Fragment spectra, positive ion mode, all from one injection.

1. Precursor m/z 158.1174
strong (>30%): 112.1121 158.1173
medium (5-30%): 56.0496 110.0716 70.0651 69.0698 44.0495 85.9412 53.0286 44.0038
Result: C8H16NO2+; most likely C8H15NO2 as [M+H]+. No structure assigned. Eluted at 10.0 min. CE 50.
Peak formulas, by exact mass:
- 158.1173 = C8H16NO2+ precursor
- 112.1121 = C7H14N+ (loss of CH2O2)
- 70.0651 = C4H8N+ (loss of C4H8O2)
- 69.0698 = C5H9+ (loss of C3H7NO2)
- 56.0496 = C3H6N+
- 44.0495 = C2H6N+
Chance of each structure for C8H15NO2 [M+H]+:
- 2-(ethenylamino)-4-methylpentanoic acid, C=CNC(CC(C)C)C(=O)O: 18%
- 2-methyl-4-(2-methylpropyl)-1,3-oxazolidin-5-one, CC(C)CC1NC(C)OC1=O: 9%
- 2-(pentylideneamino)propanoic acid, CCCCC=NC(C)C(=O)O: 6%
- C=CNC(C(=O)O)C(C)CC (in silico): 5%
- none of these: 62%

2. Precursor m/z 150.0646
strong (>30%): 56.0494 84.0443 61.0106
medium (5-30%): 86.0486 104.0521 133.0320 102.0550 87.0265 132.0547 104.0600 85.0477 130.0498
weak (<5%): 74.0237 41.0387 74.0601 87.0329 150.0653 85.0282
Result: Fragments with one fitting formula: 102.0550 C4H8NO2+, 84.0443 C4H6NO+, 56.0494 C3H6N+. Often a marker: 84.0443 (glutamate or glutamine fragment); isomers are possible. No formula scored well. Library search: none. The spectrum may be mixed. Eluted at 10.9 min. CE 50.

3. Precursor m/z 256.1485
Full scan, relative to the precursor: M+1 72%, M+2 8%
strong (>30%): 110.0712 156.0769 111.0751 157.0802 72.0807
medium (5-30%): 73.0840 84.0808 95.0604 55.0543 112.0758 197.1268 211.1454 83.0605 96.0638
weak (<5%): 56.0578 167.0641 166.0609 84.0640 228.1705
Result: C11H19N4O3+; most likely C11H18N4O3 as [M+H]+. No structure assigned. The selected precursor is its M+1 isotope peak. Eluted at 11.3 min. CE 50.

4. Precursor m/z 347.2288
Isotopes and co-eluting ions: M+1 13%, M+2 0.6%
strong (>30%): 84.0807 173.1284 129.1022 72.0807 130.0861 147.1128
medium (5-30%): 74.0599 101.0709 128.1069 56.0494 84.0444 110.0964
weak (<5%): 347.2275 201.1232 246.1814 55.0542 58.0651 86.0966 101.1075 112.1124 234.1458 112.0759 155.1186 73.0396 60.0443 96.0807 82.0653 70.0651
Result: Tentatively serylisoleucyllysine, CCC(C)C(NC(=O)C(N)CO)C(=O)NC(CCCCN)C(=O)O or a related isomer (C15H30N4O5, [M+H]+). Eluted at 12.2 min. CE 50.
Peak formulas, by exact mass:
- 347.2275 = C15H31N4O5+ precursor
- 201.1232 = C9H17N2O3+
- 173.1284 = C8H17N2O2+
- 147.1128 = C6H15N2O2+
- 130.0861 = C6H12NO2+
- 129.1022 = C6H13N2O+
- 128.1069 = C7H14NO+
- 110.0964 = C7H12N+
- 101.0709 = C4H9N2O+
- 84.0807 = C5H10N+
- 84.0444 = C4H6NO+
- 74.0599 = C3H8NO+
- 72.0807 = C4H10N+
- 56.0494 = C3H6N+
Chance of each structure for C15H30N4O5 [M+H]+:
- isoleucylseryllysine, CCC(C)C(N)C(=O)NC(CO)C(=O)NC(CCCCN)C(=O)O: 13%
- Leu-Ser-Lys, CC(C)CC(N)C(=O)NC(CO)C(=O)NC(CCCCN)C(=O)O: 9%
- serylisoleucyllysine, CCC(C)C(NC(=O)C(N)CO)C(=O)NC(CCCCN)C(=O)O: 6%
- serylleucyllysine, CC(C)CC(NC(=O)C(N)CO)C(=O)NC(CCCCN)C(=O)O: 5%
- none of these: 67%

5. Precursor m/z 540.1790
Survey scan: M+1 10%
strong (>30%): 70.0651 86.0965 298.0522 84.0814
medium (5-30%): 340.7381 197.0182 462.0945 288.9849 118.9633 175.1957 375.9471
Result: Fragments with one fitting formula: 86.0965 C5H12N+, 70.0651 C4H8N+. Often a marker: 86.0965 (leucine or isoleucine immonium), 70.0651 (proline immonium); isomers are possible. No formula scored well. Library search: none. Eluted at 12.8 min. CE 50.

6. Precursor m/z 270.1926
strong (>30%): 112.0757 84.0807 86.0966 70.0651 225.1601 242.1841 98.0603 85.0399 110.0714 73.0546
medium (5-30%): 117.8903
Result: Tentative composition C12H24N5O2+. This spectrum alone may not be enough to confirm it. The spectrum may be mixed. Eluted at 12.9 min. CE 50.
Peak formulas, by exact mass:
- 112.0757 = C6H10NO+
- 110.0714 = C5H8N3+
- 98.0603 = C5H8NO+
- 86.0966 = C5H12N+
- 85.0399 = C3H5N2O+
- 84.0807 = C5H10N+
- 70.0651 = C4H8N+
Chance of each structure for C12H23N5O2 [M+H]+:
- cyclo(L-Leu-Arg), CC(C)CC1NC(=O)C(CCCNC(=N)N)NC1=O: 17%
- none of these: 83%

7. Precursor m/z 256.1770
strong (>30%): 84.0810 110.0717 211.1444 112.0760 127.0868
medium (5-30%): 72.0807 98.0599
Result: Tentative composition C11H22N5O2+. This ion alone may not settle the call. Eluted at 12.9 min. CE 50.
Peak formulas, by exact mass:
- 127.0868 = C6H11N2O+
- 112.0760 = C6H10NO+
- 110.0717 = C5H8N3+
- 98.0599 = C5H8NO+
- 84.0810 = C5H10N+
- 72.0807 = C4H10N+

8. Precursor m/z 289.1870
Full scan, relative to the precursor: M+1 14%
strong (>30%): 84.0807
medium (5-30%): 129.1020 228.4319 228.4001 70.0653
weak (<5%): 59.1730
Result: C12H25N4O4+; most likely C12H24N4O4 as [M+H]+. No structure assigned. Eluted at 13.7 min. CE 50.
Peak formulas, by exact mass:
- 129.1020 = C6H13N2O+
- 84.0807 = C5H10N+
- 70.0653 = C4H8N+
Chance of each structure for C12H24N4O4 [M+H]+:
- alanylalanyllysine, CC(N)C(=O)NC(C)C(=O)NC(CCCCN)C(=O)O: 42%
- none of these: 58%

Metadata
Instrument: Thermo Orbitrap Exploris 240
Run type: pooled QC
Run details: material: Bacterial cells
Data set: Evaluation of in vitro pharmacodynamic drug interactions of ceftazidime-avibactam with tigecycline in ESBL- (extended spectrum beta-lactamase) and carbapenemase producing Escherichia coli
